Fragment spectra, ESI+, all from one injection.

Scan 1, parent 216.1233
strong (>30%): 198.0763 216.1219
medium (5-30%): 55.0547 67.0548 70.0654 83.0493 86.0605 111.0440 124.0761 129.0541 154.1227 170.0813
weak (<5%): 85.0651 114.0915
Losses from the precursor: C2H6O to 170.0813, C6H10O4 to 70.0654. Low-mass fragments fit 170.0813 C8H12NO3+, 154.1227 C9H16NO+, 124.0761 C7H10NO+, 114.0915 C6H12NO+, 111.0440 C6H7O2+, 86.0605 C4H8NO+, 85.0651 C5H9O+, 83.0493 C5H7O+, 70.0654 C4H8N+, 67.0548 C5H7+, 55.0547 C4H7+. Elutes at 1.7 min.

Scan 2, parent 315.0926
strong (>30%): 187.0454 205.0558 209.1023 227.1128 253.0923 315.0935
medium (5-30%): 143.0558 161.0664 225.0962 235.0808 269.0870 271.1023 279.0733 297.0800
Losses from the precursor: CO2 to 271.1023, CH2O2 to 269.0870. Elutes at 1.8 min.

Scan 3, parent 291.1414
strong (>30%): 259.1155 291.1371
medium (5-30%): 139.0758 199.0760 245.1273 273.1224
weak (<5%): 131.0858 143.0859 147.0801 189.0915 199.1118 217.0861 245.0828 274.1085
Losses from the precursor: CH4O to 259.1155. Low-mass fragments fit 139.0758 C8H11O2+. Tentative formulas, best first: C17H23O2S+ 0.44. Elutes at 2.0 min.

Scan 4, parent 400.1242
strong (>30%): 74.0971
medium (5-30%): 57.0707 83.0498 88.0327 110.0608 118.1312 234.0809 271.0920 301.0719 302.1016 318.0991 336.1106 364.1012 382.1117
Low-mass fragments fit 110.0608 C6H8NO+, 83.0498 C5H7O+, 74.0971 C4H12N+. Elutes at 2.0 min.

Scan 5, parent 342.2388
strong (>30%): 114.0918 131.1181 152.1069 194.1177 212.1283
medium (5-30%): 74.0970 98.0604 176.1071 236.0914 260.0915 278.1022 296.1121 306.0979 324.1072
C17H32N3O4+; most likely C17H31N3O4 as [M+H]+. No structure assigned. Elutes at 1.9 min.
Fragment ions: 74.0970: C4H12N+; 98.0604: C5H8NO+; 114.0918: C6H12NO+; 131.1181: C6H15N2O+; 152.1069: C9H14NO+; 176.1071: C11H14NO+; 194.1177: C11H16NO2+; 212.1283: C11H18NO3+

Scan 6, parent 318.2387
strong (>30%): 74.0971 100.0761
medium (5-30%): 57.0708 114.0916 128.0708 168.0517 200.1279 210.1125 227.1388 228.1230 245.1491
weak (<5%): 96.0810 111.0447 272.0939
C15H32N3O4+; most likely C15H28N2O4 as [M+NH4]+. No structure assigned. This scan alone may not settle the call. Elutes at 1.7 min.
Fragment ions: 57.0708: C4H9+; 74.0971: C4H12N+; 100.0761: C5H10NO+; 111.0447: C6H7O2+; 114.0916: C6H12NO+; 128.0708: C6H10NO2+; 200.1279: C10H18NO3+

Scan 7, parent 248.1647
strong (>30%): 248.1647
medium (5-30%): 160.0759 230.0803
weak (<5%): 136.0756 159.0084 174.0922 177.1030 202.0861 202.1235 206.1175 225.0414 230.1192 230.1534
Ion formula C15H22NO2+; adduct and structure open. Elutes at 1.7 min.

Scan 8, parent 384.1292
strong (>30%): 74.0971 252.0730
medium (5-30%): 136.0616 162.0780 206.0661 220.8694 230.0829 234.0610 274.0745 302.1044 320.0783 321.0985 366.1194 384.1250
C17H22NO9+; most likely C17H21NO9 as [M+H]+. No structure assigned. This scan alone may not settle the call. Elutes at 1.6 min.
Fragment ions: 74.0971: C4H12N+; 136.0616: C4H10NO4+; 206.0661: C7H12NO6+; 234.0610: C8H12NO7+; 252.0730: C8H14NO8+; 320.0783: C15H14NO7+ loss of C2H8O2; 321.0985: C16H17O7+ loss of CH5NO2; 366.1194: C17H20NO8+ loss of H2O

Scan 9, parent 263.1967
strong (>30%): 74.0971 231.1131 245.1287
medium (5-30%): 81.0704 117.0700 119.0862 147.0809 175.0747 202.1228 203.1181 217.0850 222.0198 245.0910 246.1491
Best ion formula, uncertain: C12H27N2O4+. This ion alone may not settle the call. Elutes at 1.6 min.

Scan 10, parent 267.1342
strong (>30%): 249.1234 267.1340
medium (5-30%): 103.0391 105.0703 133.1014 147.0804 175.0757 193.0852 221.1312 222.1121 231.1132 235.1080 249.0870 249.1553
Best ion formula, uncertain: C13H19N2O4+. Elutes at 2.0 min.
Fragment ions: 103.0391: C4H7O3+; 105.0703: C8H9+; 133.1014: C10H13+; 147.0804: C10H11O+; 175.0757: C11H11O2+ loss of C2H8N2O2; 231.1132: C13H15N2O2+ loss of 2 H2O; 235.1080: C12H15N2O3+ loss of CH4O; 249.1234: C13H17N2O3+ loss of H2O; 267.1340: C13H19N2O4+ precursor
Candidates for C13H18N2O4 [M+H]+, with the chance of each: 14% COc1cc(OC)nc(C2CCCCC2C(=O)O)n1; 10% jenamidine B, CC(=CC(C)O)C1=CC(=O)N2CCCC(=O)C2(O)N1; 76% something else

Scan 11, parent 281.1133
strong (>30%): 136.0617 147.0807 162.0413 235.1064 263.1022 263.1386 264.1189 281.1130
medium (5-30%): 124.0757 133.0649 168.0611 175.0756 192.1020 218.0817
Best ion formula, uncertain: C13H17N2O5+. Elutes at 1.7 min.
Fragment ions: 124.0757: C7H10NO+; 133.0649: C9H9O+; 136.0617: C4H10NO4+; 147.0807: C10H11O+; 175.0756: C11H11O2+; 192.1020: C11H14NO2+ loss of C2H3NO3; 218.0817: C12H12NO3+ loss of CH5NO2; 281.1130: C13H17N2O5+ precursor

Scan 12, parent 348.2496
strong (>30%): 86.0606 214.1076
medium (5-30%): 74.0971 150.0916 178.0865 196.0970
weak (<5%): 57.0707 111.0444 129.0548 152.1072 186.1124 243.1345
Best ion formula, uncertain: C16H34N3O5+. This ion alone may not settle the call. Elutes at 1.8 min.
Fragment ions: 74.0971: C4H12N+; 86.0606: C4H8NO+; 150.0916: C9H12NO+; 178.0865: C10H12NO2+

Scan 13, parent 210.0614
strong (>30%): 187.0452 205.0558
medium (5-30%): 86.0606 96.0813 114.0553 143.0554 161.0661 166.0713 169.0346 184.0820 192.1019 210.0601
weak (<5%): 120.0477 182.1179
No confident match or formula. Elutes at 1.8 min.

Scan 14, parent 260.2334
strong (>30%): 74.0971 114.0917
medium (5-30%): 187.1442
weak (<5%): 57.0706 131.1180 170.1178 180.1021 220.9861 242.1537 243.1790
Tentative formulas, best first: C13H30N3O2+ 0.74. The first would be C13H29N3O2 as [M+H]+. Under C13H30N3O2+: assigned ions: 187.1442 C9H19N2O2+, 114.0917 C6H12NO+, 74.0971 C4H12N+. Elutes at 1.7 min.

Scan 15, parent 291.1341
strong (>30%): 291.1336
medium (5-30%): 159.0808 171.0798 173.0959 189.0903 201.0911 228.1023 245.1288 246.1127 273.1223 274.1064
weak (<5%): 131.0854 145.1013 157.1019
Best ion formula, uncertain: C15H19N2O4+. Elutes at 2.0 min.
Fragment ions: 131.0854: C10H11+; 145.1013: C11H13+; 157.1019: C12H13+; 159.0808: C11H11O+; 173.0959: C12H13O+; 201.0911: C13H13O2+ loss of C2H6N2O2; 228.1023: C14H14NO2+ loss of CH5NO2; 245.1288: C14H17N2O2+ loss of CH2O2; 246.1127: C14H16NO3+ loss of CH3NO; 291.1336: C15H19N2O4+ precursor

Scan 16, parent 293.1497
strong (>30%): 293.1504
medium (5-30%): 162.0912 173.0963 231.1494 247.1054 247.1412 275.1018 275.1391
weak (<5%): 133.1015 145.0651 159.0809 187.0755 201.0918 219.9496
Best ion formula, uncertain: C15H21N2O4+. Elutes at 1.9 min.
Fragment ions: 133.1015: C10H13+; 145.0651: C10H9O+; 159.0809: C11H11O+; 162.0912: C10H12NO+; 173.0963: C12H13O+; 187.0755: C12H11O2+; 201.0918: C13H13O2+ loss of C2H8N2O2; 231.1494: C14H19N2O+ loss of CH2O3; 275.1391: C15H19N2O3+ loss of H2O; 293.1504: C15H21N2O4+ precursor

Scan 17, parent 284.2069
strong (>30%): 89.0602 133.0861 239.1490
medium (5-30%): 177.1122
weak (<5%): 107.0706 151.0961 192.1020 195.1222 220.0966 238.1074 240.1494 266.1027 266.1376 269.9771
[M+NH4]+ of C12H26O6; best candidate, uncertain: 3,6,9,12,15-Pentaoxaheptadecan-1-ol, CCOCCOCCOCCOCCOCCO. Class: Organooxygen compounds. Elutes at 1.8 min.
Fragment ions: 89.0602: C4H9O2+; 133.0861: C6H13O3+; 151.0961: C6H15O4+; 239.1490: C10H23O6+ loss of C2H7N
Candidates for C12H26O6 [M+NH4]+, with the chance of each: 53% 3,6,9,12,15-Pentaoxaheptadecan-1-ol, CCOCCOCCOCCOCCOCCO; 47% something else

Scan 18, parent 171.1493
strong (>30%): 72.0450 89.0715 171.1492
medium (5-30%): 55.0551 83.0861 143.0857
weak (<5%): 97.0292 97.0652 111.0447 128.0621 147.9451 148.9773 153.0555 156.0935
C9H19N2O+; most likely C9H18N2O as [M+H]+. No structure assigned. Elutes at 1.8 min.
Fragment ions: 55.0551: C4H7+; 72.0450: C3H6NO+ loss of C6H13N; 83.0861: C6H11+ loss of C3H8N2O; 89.0715: C3H9N2O+ loss of C6H10; 97.0652: C6H9O+ loss of C3H10N2; 171.1492: C9H19N2O+ precursor
Candidates for C9H18N2O [M+H]+, with the chance of each: 14% 3-Cyclohexyl-1,1-dimethylurea, CN(C)C(=O)NC1CCCCC1; 86% something else

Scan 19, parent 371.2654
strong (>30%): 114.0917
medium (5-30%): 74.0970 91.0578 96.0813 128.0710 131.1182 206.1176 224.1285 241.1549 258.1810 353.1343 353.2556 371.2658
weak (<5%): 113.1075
C18H35N4O4+; most likely C18H34N4O4 as [M+H]+. No structure assigned. Elutes at 1.7 min.
Fragment ions: 74.0970: C4H12N+; 96.0813: C6H10N+; 113.1075: C6H13N2+; 114.0917: C6H12NO+; 128.0710: C6H10NO2+; 131.1182: C6H15N2O+; 224.1285: C12H18NO3+; 241.1549: C12H21N2O3+; 353.2556: C18H33N4O3+ loss of H2O; 371.2658: C18H35N4O4+ precursor

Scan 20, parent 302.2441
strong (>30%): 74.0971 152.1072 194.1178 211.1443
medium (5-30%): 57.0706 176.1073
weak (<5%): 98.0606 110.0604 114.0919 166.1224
Best ion formula, uncertain: C15H32N3O3+. This ion alone may not settle the call. Much of the strong signal is not assigned to this ion. Elutes at 1.8 min.

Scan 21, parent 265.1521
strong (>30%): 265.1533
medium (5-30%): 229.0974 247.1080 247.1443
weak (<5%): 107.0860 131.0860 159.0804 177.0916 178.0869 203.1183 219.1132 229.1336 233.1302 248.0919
Low-mass fragments fit 107.0860 C8H11+. Elutes at 2.0 min.

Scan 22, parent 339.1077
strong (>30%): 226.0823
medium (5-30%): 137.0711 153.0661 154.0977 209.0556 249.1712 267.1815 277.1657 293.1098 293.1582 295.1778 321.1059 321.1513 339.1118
Ion formula C16H19O8+; adduct and structure open. This scan alone may not settle the call. Elutes at 2.1 min.

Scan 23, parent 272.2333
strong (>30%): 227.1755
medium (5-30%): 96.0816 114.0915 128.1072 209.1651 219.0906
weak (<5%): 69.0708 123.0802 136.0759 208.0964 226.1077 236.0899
Losses from the precursor: C2H7N to 227.1755. Tentative formulas, best first: C14H30N3O2+ 0.58. The first would be C14H29N3O2 as [M+H]+. Under C14H30N3O2+: assigned ions: 227.1755 C12H23N2O2+, 209.1651 C12H21N2O+, 128.1072 C7H14NO+, 114.0915 C6H12NO+, 96.0816 C6H10N+. Elutes at 1.9 min.

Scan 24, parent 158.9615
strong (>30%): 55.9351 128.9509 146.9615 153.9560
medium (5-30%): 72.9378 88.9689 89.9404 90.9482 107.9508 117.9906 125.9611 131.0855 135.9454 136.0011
Reads as inorganic or metal-containing ion. Elutes at 1.6 min.

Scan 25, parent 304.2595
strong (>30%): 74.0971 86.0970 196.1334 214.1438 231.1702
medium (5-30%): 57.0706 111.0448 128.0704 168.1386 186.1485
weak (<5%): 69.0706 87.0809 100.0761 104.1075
Best ion formula, uncertain: C15H34N3O3+. This ion alone may not settle the call. Elutes at 1.7 min.
Fragment ions: 57.0706: C4H9+; 69.0706: C5H9+; 74.0971: C4H12N+; 86.0970: C5H12N+; 87.0809: C5H11O+; 104.1075: C5H14NO+; 111.0448: C6H7O2+; 128.0704: C6H10NO2+; 186.1485: C10H20NO2+; 231.1702: C11H23N2O3+ loss of C4H11N

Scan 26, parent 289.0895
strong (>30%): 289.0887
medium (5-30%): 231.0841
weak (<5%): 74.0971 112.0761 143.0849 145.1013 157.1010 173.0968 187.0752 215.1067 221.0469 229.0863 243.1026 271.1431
Low-mass fragments fit 145.1013 C11H13+, 112.0761 C6H10NO+, 74.0971 C4H12N+. Elutes at 1.9 min.

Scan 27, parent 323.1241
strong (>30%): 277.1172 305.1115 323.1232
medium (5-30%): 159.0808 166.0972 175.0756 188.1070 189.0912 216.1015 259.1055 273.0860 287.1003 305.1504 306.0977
Ion formula C15H19N2O6+; adduct and structure open. This scan alone may not settle the call. Elutes at 1.7 min.
Fragment ions: 159.0808: C11H11O+; 175.0756: C11H11O2+; 188.1070: C12H14NO+; 189.0912: C12H13O2+; 259.1055: C11H17NO6+•; 306.0977: C15H16NO6+ loss of NH3; 323.1232: C15H19N2O6+ precursor

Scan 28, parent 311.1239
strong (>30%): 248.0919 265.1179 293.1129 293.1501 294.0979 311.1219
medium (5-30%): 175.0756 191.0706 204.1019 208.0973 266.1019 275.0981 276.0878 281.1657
Losses from the precursor: NH3 to 294.0979, H2O + NH3 to 276.0878, CH2O2 to 265.1179. Elutes at 1.6 min.

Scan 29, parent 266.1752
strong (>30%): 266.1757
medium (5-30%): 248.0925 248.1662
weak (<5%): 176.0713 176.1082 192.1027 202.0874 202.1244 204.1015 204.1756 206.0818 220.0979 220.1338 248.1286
Ion formula C15H24NO3+; adduct and structure open. Elutes at 1.6 min.

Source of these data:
Source given for the study: environmental samples
MS platform: Q Exactive HF
Preparation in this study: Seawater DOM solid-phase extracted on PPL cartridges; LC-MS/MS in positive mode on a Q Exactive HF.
Material: seawater dissolved organic matter
Method: LC-MS/MS positive mode, Q Exactive HF
Setting: incubation experiment E2
Extract: PPL solid-phase extraction
Title: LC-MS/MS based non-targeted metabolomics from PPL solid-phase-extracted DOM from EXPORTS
